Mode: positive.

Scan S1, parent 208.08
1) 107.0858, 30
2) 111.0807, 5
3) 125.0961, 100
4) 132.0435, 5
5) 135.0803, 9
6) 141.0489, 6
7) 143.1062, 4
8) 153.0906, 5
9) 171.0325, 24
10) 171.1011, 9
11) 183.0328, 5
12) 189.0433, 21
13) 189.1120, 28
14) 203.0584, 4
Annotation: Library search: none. Formula: undetermined. Low-mass fragments fit 135.0803 C9H11O+, 107.0858 C8H11+. Eluted at 164 s.

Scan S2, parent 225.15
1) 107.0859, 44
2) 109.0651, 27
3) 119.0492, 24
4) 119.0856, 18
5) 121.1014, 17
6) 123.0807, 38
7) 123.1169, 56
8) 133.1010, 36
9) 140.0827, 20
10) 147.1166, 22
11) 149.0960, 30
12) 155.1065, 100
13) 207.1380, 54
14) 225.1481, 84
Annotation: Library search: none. Formula: undetermined. Low-mass fragments fit 155.1065 C9H15O2+, 149.0960 C10H13O+, 147.1166 C11H15+, 133.1010 C10H13+, 123.1169 C9H15+, 123.0807 C8H11O+, 119.0856 C9H11+, 109.0651 C7H9O+, 107.0859 C8H11+. Eluted at 187 s.

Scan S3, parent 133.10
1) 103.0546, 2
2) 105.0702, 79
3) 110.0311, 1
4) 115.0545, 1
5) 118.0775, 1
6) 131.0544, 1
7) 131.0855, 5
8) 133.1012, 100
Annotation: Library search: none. Formula: undetermined. Low-mass fragments fit 131.0855 C10H11+, 105.0702 C8H9+. Eluted at 187 s.

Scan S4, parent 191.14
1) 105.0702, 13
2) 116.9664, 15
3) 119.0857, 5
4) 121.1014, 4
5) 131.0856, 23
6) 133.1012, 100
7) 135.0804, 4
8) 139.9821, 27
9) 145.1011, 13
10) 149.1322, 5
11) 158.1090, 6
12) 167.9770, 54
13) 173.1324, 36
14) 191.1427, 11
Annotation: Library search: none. Formula: undetermined. Low-mass fragments fit 145.1011 C11H13+, 133.1012 C10H13+, 131.0856 C10H11+, 119.0857 C9H11+. Eluted at 188 s.

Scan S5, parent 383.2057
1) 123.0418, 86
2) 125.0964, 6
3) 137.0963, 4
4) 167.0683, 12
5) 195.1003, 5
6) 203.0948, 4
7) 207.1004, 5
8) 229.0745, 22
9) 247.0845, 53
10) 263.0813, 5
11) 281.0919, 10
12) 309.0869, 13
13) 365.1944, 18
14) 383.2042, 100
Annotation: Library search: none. Formula: undetermined. Low-mass fragments fit 137.0963 C9H13O+, 125.0964 C8H13O+. Eluted at 196 s.

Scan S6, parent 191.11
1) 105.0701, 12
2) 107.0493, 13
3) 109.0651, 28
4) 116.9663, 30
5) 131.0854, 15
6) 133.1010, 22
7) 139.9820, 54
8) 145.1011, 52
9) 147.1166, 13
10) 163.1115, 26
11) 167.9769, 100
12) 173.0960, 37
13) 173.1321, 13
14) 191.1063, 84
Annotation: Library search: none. Formula: undetermined. Eluted at 171 s.

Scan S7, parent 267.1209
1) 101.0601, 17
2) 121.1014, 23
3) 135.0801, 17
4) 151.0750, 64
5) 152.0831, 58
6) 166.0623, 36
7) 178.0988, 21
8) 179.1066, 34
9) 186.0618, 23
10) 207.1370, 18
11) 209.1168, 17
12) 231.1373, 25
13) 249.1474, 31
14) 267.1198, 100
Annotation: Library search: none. Formula: undetermined. Low-mass fragments fit 135.0801 C9H11O+, 101.0601 C5H9O2+. Eluted at 181 s.

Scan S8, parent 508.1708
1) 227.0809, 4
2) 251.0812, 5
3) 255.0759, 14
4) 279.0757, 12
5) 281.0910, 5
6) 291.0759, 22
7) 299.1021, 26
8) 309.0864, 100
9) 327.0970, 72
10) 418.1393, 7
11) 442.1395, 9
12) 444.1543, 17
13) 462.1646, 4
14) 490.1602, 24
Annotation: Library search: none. Formula: undetermined. Eluted at 204 s.

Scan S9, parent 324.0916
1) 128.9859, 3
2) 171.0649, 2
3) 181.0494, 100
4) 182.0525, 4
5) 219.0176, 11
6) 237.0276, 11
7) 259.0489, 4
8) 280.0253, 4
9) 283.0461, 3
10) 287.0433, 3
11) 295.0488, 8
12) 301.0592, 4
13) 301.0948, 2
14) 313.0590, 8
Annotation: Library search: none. Formula: undetermined. Eluted at 178 s.

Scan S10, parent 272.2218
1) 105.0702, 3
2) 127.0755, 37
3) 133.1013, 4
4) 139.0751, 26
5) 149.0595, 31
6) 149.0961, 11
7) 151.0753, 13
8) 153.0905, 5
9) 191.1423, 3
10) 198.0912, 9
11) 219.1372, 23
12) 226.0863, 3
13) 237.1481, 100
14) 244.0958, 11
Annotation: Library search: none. Formula: undetermined. Low-mass fragments fit 127.0755 C7H11O2+. Eluted at 183 s.

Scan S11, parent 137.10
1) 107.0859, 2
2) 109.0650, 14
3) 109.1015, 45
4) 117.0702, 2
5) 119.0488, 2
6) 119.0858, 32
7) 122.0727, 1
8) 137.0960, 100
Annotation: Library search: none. Formula: undetermined. Eluted at 196 s.

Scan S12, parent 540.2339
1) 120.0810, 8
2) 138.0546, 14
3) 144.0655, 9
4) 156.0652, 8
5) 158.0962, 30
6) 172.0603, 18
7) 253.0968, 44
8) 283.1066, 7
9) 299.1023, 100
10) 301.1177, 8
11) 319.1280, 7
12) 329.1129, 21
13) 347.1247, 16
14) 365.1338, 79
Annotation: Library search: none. Formula: undetermined. Low-mass fragments fit 158.0962 C11H12N+, 156.0652 C7H10NO3+, 144.0655 C6H10NO3+, 138.0546 C7H8NO2+, 120.0810 C8H10N+. Eluted at 191 s.

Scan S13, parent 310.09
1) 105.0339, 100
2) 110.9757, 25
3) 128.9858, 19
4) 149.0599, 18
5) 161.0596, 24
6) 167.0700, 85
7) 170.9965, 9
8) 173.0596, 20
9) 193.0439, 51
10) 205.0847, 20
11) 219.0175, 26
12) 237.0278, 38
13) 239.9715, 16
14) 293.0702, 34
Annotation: Probably not a sample metabolite as such: calcium adduct ion, CaC14H22O3S+. Estimated probability 0.51. Eluted at 168 s.

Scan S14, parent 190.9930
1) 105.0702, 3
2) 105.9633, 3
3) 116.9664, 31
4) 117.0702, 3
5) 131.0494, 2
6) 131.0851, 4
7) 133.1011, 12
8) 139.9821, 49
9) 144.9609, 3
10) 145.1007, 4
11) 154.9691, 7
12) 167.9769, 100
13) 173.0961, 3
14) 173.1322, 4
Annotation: Likely inorganic or metal-containing ion. Estimated probability 0.80. Eluted at 192 s.

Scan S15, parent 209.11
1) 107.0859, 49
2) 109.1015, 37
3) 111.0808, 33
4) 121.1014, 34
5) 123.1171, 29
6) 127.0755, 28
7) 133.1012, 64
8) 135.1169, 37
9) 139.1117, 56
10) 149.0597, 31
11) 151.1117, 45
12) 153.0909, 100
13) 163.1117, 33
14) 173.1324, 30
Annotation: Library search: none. Formula: undetermined. Low-mass fragments fit 173.1324 C13H17+, 135.1169 C10H15+, 133.1012 C10H13+, 123.1171 C9H15+, 109.1015 C8H13+, 107.0859 C8H11+. Eluted at 187 s.

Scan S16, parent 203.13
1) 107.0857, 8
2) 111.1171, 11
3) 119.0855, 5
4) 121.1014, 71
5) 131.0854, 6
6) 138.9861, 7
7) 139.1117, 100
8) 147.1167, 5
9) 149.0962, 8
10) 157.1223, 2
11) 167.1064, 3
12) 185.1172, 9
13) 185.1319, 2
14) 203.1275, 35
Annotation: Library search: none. Formula: undetermined. Low-mass fragments fit 149.0962 C10H13O+, 147.1167 C11H15+, 131.0854 C10H11+, 111.1171 C8H15+. Eluted at 189 s.

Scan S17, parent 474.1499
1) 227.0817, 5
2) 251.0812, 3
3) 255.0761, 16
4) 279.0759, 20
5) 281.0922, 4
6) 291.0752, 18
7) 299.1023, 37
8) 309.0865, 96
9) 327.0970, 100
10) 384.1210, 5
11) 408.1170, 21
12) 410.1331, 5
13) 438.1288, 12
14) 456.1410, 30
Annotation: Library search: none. Formula: undetermined. Eluted at 181 s.

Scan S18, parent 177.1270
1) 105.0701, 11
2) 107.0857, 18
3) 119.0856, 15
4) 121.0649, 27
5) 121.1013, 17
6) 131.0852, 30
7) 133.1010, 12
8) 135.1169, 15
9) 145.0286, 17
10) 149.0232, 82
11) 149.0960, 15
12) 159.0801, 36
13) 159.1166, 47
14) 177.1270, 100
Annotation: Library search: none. Formula: undetermined. Low-mass fragments fit 159.1166 C12H15+, 149.0960 C10H13O+, 135.1169 C10H15+, 133.1010 C10H13+, 131.0852 C10H11+, 121.0649 C8H9O+, 119.0856 C9H11+, 107.0857 C8H11+, 105.0701 C8H9+. Eluted at 180 s.

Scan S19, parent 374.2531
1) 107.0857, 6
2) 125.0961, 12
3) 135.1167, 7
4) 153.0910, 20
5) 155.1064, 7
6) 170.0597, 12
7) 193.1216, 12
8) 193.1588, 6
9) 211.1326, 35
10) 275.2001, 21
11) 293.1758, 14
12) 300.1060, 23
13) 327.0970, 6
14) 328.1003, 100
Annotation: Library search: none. Formula: undetermined. Low-mass fragments fit 155.1064 C9H15O2+, 135.1167 C10H15+, 125.0961 C8H13O+, 107.0857 C8H11+. Eluted at 182 s.

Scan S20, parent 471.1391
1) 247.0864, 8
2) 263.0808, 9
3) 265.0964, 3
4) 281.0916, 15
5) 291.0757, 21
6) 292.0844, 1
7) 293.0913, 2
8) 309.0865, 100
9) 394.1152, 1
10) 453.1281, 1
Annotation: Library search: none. Formula: undetermined. Eluted at 174 s.

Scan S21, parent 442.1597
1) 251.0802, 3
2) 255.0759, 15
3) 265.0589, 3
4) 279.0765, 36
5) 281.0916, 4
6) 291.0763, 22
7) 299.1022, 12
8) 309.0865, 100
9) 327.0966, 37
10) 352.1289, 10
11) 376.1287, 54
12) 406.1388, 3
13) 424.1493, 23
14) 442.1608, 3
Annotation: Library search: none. Formula: undetermined. Eluted at 184 s.

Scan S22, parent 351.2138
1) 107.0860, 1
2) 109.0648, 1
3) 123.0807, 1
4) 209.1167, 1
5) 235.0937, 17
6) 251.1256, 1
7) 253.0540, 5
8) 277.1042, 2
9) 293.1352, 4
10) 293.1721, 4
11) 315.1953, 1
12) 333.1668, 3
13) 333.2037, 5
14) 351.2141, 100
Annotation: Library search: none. Formula: undetermined. Eluted at 175 s.

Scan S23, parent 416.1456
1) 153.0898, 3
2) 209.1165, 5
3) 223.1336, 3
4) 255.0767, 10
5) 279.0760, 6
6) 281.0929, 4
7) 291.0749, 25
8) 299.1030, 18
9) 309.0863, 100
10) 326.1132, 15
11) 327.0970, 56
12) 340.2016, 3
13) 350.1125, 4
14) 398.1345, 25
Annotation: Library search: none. Formula: undetermined. Eluted at 191 s.

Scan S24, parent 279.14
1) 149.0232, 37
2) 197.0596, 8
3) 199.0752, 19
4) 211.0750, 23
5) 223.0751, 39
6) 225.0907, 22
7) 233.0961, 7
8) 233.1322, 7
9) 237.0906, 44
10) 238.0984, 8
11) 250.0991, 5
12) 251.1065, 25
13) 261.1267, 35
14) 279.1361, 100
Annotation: Probably not a sample metabolite as such: calcium adduct ion, CaC12H28O2Cl+. Estimated probability 0.53. Eluted at 180 s.

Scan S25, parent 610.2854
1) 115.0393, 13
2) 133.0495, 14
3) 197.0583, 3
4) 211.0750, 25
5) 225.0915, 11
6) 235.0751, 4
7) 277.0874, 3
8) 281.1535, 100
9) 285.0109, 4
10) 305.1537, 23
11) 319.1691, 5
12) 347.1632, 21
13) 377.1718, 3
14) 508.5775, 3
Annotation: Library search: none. Formula: undetermined. Low-mass fragments fit 133.0495 C5H9O4+, 115.0393 C5H7O3+. Eluted at 201 s.

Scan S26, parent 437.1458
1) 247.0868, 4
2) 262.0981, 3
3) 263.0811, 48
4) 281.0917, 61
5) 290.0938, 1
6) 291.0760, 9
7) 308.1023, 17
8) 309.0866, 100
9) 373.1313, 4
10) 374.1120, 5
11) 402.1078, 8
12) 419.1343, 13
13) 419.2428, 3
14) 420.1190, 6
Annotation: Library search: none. Formula: undetermined. Eluted at 194 s.

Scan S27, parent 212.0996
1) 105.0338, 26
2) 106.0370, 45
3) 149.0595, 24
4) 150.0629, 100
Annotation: Best ion formula, uncertain: C11H15O4+. What was isolated is the M+1 isotope of that ion. Eluted at 168 s.

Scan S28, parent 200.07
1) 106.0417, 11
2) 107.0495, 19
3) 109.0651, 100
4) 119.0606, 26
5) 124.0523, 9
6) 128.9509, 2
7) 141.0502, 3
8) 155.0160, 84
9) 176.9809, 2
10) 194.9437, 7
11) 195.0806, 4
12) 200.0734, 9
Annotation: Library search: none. Formula: undetermined. Low-mass fragments fit 119.0606 C7H7N2+, 109.0651 C7H9O+, 107.0495 C7H7O+. Eluted at 173 s.

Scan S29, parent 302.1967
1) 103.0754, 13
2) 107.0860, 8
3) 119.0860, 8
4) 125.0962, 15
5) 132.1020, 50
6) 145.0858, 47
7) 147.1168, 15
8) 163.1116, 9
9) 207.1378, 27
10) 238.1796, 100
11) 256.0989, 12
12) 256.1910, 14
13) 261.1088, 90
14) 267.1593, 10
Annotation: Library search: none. Formula: undetermined. Low-mass fragments fit 145.0858 C7H13O3+, 132.1020 C6H14NO2+, 125.0962 C8H13O+, 107.0860 C8H11+, 103.0754 C5H11O2+. Eluted at 201 s.

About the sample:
The study covers: Homo sapiens, Felis catus
Acquired on: qExactive
Preparation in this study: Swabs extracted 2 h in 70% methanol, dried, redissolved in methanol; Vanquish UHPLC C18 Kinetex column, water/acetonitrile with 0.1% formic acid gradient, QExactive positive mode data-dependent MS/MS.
Extract: 70% methanol swab extract
Method: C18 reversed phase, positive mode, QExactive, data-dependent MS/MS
Title: Fermentation Festival Samples GNPS
MassIVE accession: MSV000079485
